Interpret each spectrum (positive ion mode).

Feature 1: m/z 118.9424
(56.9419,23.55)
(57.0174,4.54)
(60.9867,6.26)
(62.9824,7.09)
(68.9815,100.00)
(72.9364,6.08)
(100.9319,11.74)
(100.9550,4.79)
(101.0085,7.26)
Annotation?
Reads as inorganic or metal-containing ion. RT = 13 s

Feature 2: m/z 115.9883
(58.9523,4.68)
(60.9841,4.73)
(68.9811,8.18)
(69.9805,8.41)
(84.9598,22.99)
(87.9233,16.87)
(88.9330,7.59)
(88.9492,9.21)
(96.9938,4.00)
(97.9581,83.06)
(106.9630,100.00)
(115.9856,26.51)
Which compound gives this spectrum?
Reads as inorganic or metal-containing ion. RT = 32 s

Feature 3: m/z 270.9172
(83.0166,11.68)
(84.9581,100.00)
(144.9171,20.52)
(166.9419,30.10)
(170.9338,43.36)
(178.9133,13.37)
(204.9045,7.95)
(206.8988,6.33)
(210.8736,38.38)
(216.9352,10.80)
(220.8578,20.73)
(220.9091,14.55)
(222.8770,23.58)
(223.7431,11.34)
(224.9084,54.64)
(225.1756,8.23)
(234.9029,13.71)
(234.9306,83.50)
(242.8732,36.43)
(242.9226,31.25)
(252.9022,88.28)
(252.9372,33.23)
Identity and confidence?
Reads as inorganic or metal-containing ion. This scan alone may not settle the call. RT = 20 s

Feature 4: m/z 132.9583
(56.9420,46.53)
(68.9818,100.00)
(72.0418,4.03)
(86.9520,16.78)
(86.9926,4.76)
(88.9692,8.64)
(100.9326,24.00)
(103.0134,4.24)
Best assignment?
Reads as inorganic or metal-containing ion. RT = 35 s

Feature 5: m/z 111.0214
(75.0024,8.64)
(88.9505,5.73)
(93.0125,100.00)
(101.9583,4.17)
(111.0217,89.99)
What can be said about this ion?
Ion formula probably CH7N2O2S+. This ion alone may not settle the call. RT = 30 s

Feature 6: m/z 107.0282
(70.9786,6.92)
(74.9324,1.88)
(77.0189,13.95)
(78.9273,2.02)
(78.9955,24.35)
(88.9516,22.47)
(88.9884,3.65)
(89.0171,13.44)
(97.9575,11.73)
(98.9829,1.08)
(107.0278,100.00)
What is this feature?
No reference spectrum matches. No confident formula. Precursor loses H2O to 89.0171, CH2O to 77.0189. RT = 35 s

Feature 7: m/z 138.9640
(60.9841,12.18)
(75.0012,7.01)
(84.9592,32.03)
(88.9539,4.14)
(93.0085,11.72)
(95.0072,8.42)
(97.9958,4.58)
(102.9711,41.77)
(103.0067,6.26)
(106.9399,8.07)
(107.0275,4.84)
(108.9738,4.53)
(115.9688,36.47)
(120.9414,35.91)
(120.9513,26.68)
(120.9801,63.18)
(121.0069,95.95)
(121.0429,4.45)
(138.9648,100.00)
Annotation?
Reads as inorganic or metal-containing ion. RT = 16 s

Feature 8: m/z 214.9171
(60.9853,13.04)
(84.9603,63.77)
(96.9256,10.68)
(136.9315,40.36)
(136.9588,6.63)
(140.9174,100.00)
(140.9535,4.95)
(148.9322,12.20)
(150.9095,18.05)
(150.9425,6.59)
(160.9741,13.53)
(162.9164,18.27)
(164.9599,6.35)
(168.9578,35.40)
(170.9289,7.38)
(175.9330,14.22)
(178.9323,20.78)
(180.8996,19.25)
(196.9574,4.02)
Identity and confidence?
Reads as inorganic or metal-containing ion. This scan alone may not settle the call. RT = 39 s

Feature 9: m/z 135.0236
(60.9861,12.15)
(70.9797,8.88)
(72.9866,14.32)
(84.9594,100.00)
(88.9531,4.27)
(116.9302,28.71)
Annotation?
Reads as inorganic or metal-containing ion. RT = 27 s

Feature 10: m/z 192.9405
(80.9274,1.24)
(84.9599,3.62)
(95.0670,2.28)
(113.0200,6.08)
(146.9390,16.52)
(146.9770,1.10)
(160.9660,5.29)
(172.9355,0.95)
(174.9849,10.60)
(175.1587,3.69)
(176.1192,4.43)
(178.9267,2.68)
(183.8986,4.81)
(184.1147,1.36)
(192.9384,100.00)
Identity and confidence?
Reads as inorganic or metal-containing ion. This scan alone may not settle the call. RT = 16 s

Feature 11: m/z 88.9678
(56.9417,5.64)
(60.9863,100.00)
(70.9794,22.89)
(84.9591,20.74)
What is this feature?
Reads as inorganic or metal-containing ion. RT = 23 s

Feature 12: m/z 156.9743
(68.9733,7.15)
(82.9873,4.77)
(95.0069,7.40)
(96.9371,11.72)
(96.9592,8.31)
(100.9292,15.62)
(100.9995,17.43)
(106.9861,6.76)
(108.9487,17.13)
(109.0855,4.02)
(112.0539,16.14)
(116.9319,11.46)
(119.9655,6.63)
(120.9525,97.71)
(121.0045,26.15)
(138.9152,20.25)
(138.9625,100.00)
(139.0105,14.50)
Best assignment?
Reads as inorganic or metal-containing ion. RT = 13 s

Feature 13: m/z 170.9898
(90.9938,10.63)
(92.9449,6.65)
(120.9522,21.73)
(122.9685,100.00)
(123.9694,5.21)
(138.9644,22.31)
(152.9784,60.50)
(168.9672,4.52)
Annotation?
Reads as inorganic or metal-containing ion. RT = 34 s

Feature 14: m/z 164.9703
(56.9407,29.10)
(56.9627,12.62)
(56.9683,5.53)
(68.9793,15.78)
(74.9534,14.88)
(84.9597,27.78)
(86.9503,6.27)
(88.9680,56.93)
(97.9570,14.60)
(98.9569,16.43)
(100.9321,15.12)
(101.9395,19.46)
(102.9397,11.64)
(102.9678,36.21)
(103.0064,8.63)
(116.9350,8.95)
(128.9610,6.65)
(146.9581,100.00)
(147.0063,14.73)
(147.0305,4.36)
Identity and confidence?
Reads as inorganic or metal-containing ion. RT = 37 s

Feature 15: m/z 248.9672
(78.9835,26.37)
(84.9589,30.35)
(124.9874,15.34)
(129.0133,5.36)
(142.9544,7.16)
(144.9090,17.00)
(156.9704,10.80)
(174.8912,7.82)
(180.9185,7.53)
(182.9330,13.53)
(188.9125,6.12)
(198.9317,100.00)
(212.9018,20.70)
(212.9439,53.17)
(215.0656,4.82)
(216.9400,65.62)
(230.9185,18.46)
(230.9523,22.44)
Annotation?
Reads as inorganic or metal-containing ion. RT = 37 s

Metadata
Organism: Mus musculus
Acquired on: 6545 Q-TOF LC/MS
Treatment: LPS ARDS plus IL4 engineered EVs
Extract: chloroform-methanol-water (1:3:1)
Material: bronchoalveolar lavage fluid
Health: ARDS model
Latitude and longitude as deposited: 40.00 N, 83.02 W
Data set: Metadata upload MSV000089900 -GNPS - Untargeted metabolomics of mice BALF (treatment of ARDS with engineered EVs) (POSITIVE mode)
